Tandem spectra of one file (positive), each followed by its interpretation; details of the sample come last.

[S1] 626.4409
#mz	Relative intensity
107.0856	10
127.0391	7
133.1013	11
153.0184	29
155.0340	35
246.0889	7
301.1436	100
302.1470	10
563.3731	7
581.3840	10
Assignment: Ranked ion formulas (unconfirmed): C38H60NO6+ (95% of fragment height). If C38H60NO6+: peaks explained: 581.3840 C36H53O6+, 563.3731 C36H51O5+, 301.1436 C18H21O4+, 155.0340 C7H7O4+, 153.0184 C7H5O4+, 133.1013 C10H13+, 127.0391 C6H7O3+, 107.0856 C8H11+. It comes off at 565 s.

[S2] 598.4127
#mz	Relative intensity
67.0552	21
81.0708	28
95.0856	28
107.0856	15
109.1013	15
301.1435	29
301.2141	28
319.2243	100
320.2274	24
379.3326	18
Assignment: Tentative composition C36H56NO6+. Another ion of the same compound would help confirm this. It comes off at 565 s.
Peak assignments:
  301.1435 = C18H21O4+
  109.1013 = C8H13+
  107.0856 = C8H11+
  95.0856 = C7H11+
  81.0708 = C6H9+
  67.0552 = C5H7+

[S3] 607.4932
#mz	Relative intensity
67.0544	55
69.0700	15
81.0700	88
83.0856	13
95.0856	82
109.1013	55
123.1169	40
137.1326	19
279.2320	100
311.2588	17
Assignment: Tentative composition C37H67O6+. It comes off at 566 s.
Peak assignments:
  311.2588 = C19H35O3+
  279.2320 = C18H31O2+
  137.1326 = C10H17+
  123.1169 = C9H15+
  109.1013 = C8H13+
  95.0856 = C7H11+
  83.0856 = C6H11+
  81.0700 = C6H9+
  69.0700 = C5H9+
  67.0544 = C5H7+

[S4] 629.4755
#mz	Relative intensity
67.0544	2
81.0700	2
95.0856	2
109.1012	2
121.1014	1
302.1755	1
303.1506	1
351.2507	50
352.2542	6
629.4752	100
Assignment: Tentative composition C37H66NaO6+. It comes off at 566 s.
Peak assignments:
  629.4752 = precursor
  351.2507 = C19H36NaO4+
  95.0856 = C7H11+
  81.0700 = C6H9+

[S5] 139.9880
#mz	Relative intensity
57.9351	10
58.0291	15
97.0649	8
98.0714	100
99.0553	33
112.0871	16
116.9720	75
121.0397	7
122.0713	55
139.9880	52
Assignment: Unassigned. It comes off at 567 s.

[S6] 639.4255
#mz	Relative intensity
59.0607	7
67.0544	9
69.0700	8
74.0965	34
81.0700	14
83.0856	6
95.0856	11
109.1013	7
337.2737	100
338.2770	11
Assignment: Tentative composition C37H60NaO7+. Another ion of the same compound would help confirm this. It comes off at 568 s.
Peak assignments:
  337.2737 = C21H37O3+
  109.1013 = C8H13+
  95.0856 = C7H11+
  83.0856 = C6H11+
  81.0700 = C6H9+
  69.0700 = C5H9+
  67.0544 = C5H7+

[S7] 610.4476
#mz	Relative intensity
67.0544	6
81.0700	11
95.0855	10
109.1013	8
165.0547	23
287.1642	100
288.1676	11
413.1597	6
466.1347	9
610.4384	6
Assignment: Ranked ion formulas (unconfirmed): C38H60NO5+ (81% of fragment height). Low-mass fragments fit 109.1013 C8H13+, 95.0855 C7H11+, 81.0700 C6H9+, 67.0544 C5H7+. It comes off at 569 s.

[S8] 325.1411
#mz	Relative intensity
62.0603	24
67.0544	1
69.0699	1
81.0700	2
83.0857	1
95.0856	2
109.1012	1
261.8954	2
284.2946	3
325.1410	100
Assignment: Composition C18H22NaO4+; not identified further. Another ion of the same compound would help confirm this. It comes off at 569 s.

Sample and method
Organism: Alternaria
Acquired on: Q Exactive
Preparation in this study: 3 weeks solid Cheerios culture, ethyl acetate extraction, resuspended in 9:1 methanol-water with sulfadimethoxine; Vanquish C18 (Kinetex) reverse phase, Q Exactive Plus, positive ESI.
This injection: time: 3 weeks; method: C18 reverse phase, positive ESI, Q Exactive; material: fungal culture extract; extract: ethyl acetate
Study: Chemical and Genetic Fungal Diversity
